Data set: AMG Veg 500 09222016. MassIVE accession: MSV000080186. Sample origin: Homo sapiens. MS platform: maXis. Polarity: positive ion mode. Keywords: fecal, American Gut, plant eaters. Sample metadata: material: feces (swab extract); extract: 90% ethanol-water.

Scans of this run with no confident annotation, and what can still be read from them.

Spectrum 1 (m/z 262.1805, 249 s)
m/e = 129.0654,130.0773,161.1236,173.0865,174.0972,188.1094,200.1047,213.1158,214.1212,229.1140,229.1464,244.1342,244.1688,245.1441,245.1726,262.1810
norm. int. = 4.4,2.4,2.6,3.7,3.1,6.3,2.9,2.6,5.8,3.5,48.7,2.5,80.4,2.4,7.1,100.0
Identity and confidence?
Ion C16H24NO2+, likely [M+H]+ of C16H23NO2; structure open. This scan alone may not settle the call. (p = 0.76).
Peaks: 214.1212 = C14H16NO+; 229.1464 = C15H19NO+•; 244.1688 = C16H22NO+; 262.1810 = C16H24NO2+ (precursor)

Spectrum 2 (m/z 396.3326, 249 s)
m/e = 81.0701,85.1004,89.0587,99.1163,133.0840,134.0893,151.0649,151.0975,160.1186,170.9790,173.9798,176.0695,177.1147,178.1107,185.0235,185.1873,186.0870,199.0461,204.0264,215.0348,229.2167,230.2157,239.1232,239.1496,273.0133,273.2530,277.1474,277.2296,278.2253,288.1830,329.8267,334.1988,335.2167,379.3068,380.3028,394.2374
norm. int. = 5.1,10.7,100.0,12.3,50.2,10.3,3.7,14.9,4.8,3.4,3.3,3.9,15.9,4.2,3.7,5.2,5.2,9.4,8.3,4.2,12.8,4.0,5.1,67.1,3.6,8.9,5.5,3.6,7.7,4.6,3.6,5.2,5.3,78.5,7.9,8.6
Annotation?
Ion formula C20H46NO6+; adduct and structure open. This scan alone may not settle the call.

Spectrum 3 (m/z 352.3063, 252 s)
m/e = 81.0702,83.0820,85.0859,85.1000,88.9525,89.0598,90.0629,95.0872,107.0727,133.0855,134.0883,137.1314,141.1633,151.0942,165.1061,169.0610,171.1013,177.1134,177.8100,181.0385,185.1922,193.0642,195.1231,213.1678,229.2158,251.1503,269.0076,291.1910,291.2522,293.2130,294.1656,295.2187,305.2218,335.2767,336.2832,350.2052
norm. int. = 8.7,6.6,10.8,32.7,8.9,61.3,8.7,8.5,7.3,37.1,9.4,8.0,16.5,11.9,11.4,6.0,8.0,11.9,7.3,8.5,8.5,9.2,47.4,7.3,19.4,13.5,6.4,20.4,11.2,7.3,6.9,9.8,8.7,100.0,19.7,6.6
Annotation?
Tentative composition C18H42NO5+. (p = 0.81).
Chance of each structure for C18H38O5 [M+NH4]+: 2-[2-[2-(2-decoxyethoxy)ethoxy]ethoxy]ethanol, CCCCCCCCCCOCCOCCOCCOCCO (0.38); 2-[2-[2-(2-decan-5-yloxyethoxy)ethoxy]ethoxy]ethanol, CCCCCC(CCCC)OCCOCCOCCOCCO (0.04); 2-[2-[2-(2-decan-4-yloxyethoxy)ethoxy]ethoxy]ethanol, CCCCCCC(CCC)OCCOCCOCCOCCO (0.04); 2-[2-[2-[2-(2-methylnonoxy)ethoxy]ethoxy]ethoxy]ethanol, CCCCCCCC(C)COCCOCCOCCOCCO (0.03); none of these (0.51)
Peaks: 81.0702 = C6H9+; 85.1000 = C6H13+; 137.1314 = C10H17+; 141.1633 = C10H21+; 171.1013 = C9H15O3+; 195.1231 = C8H19O5+; 291.2522 = C16H35O4+; 335.2767 = C18H39O5+

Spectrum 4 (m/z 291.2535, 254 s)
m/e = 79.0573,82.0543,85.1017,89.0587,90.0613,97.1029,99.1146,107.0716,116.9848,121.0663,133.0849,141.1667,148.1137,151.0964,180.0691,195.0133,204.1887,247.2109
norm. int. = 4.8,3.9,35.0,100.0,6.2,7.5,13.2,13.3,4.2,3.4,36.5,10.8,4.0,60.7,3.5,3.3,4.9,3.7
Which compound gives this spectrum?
Ion C16H35O4+, likely [M+H]+ of C16H34O4; structure open. Class: Organooxygen compounds. This scan alone may not settle the call. (p = 0.91).
Chance of each structure for C16H34O4 [M+H]+: 2-[2-(2-decoxyethoxy)ethoxy]ethanol, CCCCCCCCCCOCCOCCOCCO (0.35); 2-[2-[2-(3-methylnonoxy)ethoxy]ethoxy]ethanol, CCCCCCC(C)CCOCCOCCOCCO (0.04); 2-[2-[2-(6-methylnonoxy)ethoxy]ethoxy]ethanol, CCCC(C)CCCCCOCCOCCOCCO (0.04); none of these (0.57)
Peaks: 85.1017 = C6H13+; 151.0964 = C6H15O4+

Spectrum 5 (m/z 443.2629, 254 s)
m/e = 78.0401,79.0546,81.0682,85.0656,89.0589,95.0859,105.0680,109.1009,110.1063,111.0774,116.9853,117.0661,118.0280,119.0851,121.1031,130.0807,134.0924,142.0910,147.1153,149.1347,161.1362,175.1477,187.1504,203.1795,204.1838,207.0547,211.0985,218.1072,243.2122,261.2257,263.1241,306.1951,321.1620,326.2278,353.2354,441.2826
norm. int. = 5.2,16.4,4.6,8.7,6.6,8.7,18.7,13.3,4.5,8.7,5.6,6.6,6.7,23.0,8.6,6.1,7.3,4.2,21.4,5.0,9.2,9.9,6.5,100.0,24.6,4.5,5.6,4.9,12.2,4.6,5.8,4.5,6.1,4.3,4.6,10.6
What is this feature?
Tentative composition C23H39O8+. (p = 0.82).
Peaks: 79.0546 = C6H7+; 89.0589 = C4H9O2+; 95.0859 = C7H11+; 109.1009 = C8H13+; 119.0851 = C9H11+; 175.1477 = C13H19+; 203.1795 = C15H23+

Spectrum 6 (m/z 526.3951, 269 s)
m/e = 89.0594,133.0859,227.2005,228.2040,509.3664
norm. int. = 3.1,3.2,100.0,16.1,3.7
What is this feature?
Likely CCCCCCCCCCCC(=O)OCCOCCOCCOCCOCCOCCOCCO or a close isomer (C26H52O9, [M+NH4]+). Class: Fatty Acyls. (p = 0.73).
Chance of each structure for C26H52O9 [M+NH4]+: CCCCCCCCCCCC(=O)OCCOCCOCCOCCOCCOCCOCCO (0.73); none of these (0.27)
Peaks: 227.2005 = C14H27O2+

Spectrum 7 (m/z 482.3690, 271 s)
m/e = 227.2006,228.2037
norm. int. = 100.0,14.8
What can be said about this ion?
Likely CCCCCCCCCCCC(=O)OCCOCCOCCOCCOCCOCCO or a close isomer (C24H48O8, [M+NH4]+). Class: Fatty Acyls. (p = 0.77).
Chance of each structure for C24H48O8 [M+NH4]+: CCCCCCCCCCCC(=O)OCCOCCOCCOCCOCCOCCO (0.77); none of these (0.23)
Peaks: 227.2006 = C14H27O2+

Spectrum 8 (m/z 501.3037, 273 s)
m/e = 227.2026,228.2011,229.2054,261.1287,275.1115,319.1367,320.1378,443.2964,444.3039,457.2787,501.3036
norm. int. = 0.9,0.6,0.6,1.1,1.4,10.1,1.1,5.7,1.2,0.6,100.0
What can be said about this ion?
Likely CCCCCCCCCCCC(=O)OCCOCCOCCOCCOCCOCC(=O)O or a close isomer (C24H46O9, [M+Na]+). Class: Carboxylic acids and derivatives. (p = 0.73).
Chance of each structure for C24H46O9 [M+Na]+: CCCCCCCCCCCC(=O)OCCOCCOCCOCCOCCOCC(=O)O (0.73); none of these (0.27)
Peaks: 261.1287 = C10H22NaO6+; 275.1115 = C12H19O7+; 443.2964 = C22H44NaO7+; 501.3036 = C24H46NaO9+ (precursor)

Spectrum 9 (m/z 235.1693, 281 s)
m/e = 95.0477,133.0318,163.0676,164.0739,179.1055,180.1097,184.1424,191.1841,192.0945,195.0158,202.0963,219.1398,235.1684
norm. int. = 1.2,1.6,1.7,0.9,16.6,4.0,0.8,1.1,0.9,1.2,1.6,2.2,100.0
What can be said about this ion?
Tentatively 3,5-Ditert-butyl-4-hydroxybenzaldehyde, CC(C)(C)c1cc(C=O)cc(C(C)(C)C)c1O (C15H22O2, [M+H]+). This scan alone may not settle the call. (p = 0.68).
Chance of each structure for C15H22O2 [M+H]+: 3,5-Ditert-butyl-4-hydroxybenzaldehyde, CC(C)(C)c1cc(C=O)cc(C(C)(C)C)c1O (0.68); 3,5-Di-tert-butylsalicylaldehyde, CC(C)(C)c1cc(C=O)c(O)c(C(C)(C)C)c1 (0.17); none of these (0.15)
Peaks: 179.1055 = C11H15O2+; 235.1684 = C15H23O2+ (precursor)

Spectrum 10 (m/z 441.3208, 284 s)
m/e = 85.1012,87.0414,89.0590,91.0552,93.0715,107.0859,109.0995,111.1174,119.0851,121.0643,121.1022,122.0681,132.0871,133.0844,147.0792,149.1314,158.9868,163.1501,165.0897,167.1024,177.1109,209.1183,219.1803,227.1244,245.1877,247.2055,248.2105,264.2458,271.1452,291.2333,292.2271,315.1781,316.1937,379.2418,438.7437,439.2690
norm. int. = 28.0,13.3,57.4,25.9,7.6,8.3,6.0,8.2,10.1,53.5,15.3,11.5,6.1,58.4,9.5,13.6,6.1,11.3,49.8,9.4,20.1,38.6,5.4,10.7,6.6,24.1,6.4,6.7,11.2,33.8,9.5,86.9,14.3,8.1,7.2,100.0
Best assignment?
Tentative composition C25H45O6+. This scan alone may not settle the call.

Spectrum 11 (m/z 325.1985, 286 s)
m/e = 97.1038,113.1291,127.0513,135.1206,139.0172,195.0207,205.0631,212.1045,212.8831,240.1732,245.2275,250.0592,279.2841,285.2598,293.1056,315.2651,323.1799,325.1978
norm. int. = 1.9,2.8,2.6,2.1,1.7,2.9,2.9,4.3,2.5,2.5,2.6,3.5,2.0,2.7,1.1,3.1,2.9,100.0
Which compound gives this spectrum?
Tentative composition C16H30NaO5+. Another ion of the same compound would help confirm this.

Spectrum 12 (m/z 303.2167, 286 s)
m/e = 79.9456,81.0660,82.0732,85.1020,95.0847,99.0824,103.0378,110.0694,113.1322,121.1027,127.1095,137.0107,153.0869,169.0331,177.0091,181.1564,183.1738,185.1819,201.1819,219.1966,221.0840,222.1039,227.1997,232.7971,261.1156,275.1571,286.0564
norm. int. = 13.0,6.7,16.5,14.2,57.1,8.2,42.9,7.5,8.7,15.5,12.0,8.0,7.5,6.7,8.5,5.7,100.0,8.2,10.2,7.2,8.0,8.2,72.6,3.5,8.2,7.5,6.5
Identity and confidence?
Tentative composition C16H31O5+. This scan alone may not settle the call. (p = 0.81).
Peaks: 95.0847 = C7H11+; 103.0378 = C4H7O3+; 113.1322 = C8H17+; 183.1738 = C12H23O+; 227.1997 = C14H27O2+

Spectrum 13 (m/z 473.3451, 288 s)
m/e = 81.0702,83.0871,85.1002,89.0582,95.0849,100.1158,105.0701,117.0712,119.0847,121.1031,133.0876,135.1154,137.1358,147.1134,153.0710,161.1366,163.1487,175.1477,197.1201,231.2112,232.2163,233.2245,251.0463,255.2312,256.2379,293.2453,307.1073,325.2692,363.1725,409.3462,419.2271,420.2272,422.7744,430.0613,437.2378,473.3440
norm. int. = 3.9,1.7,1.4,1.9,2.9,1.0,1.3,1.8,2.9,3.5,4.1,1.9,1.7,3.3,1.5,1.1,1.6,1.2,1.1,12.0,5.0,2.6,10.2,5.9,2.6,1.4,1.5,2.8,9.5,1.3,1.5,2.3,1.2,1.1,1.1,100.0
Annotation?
Ion C24H50NaO7+, likely [M+Na]+ of C24H50O7; structure open. Another ion of the same compound would help confirm this. (p = 0.84).
Peaks: 81.0702 = C6H9+; 85.1002 = C6H13+; 95.0849 = C7H11+; 105.0701 = C8H9+; 119.0847 = C9H11+; 175.1477 = C13H19+; 231.2112 = C17H27+; 255.2312 = C16H31O2+; 293.2453 = C17H34NaO2+; 325.2692 = C18H38NaO3+; 473.3440 = C24H50NaO7+ (precursor)

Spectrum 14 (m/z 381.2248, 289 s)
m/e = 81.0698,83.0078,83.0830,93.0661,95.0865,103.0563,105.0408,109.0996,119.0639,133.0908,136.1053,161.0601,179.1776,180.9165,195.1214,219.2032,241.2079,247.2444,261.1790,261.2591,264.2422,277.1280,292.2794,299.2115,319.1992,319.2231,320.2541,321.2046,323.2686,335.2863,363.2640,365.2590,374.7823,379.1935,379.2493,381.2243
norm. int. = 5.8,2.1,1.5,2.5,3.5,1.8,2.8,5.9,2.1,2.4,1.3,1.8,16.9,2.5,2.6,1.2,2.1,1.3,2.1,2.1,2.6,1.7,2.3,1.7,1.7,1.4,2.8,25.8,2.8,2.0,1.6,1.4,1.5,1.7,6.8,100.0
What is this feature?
Tentative composition C19H34NaO6+.

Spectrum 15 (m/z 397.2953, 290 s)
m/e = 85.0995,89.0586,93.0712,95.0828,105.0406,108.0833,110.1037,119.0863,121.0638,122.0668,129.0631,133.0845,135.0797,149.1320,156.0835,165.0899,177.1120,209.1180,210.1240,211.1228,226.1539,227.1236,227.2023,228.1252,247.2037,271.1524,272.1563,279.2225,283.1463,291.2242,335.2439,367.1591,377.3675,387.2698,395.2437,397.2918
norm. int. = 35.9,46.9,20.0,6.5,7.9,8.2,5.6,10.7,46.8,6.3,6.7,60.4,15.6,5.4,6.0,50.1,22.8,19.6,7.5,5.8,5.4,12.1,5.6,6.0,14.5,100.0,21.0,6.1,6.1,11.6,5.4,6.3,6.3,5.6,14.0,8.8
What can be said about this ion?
Tentative composition C23H41O5+. This scan alone may not settle the call. (p = 0.77).
Chance of each structure for C23H40O5 [M+H]+: nonoxynol 4, CCCCCCCCCc1ccc(OCCOCCOCCOCCO)cc1 (0.11); none of these (0.89)
Peaks: 121.0638 = C8H9O+; 135.0797 = C9H11O+; 149.1320 = C11H17+; 165.0899 = C10H13O2+; 247.2037 = C17H27O+; 271.1524 = C14H23O5+; 397.2918 = C23H41O5+ (precursor)

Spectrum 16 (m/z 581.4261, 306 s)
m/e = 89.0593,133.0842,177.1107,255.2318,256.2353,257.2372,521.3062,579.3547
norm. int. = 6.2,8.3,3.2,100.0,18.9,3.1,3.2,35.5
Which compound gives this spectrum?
[M+H]+ of C30H60O10; a weak lead is CCCCCCCCCCCCCC(=O)OCCOCCOCCOCCOCCOCCOCCOCCO or something close to it. This scan alone may not settle the call. (p = 0.62).
Chance of each structure for C30H60O10 [M+H]+: CCCCCCCCCCCCCC(=O)OCCOCCOCCOCCOCCOCCOCCOCCO (0.62); none of these (0.38)
Peaks: 89.0593 = C4H9O2+; 255.2318 = C16H31O2+
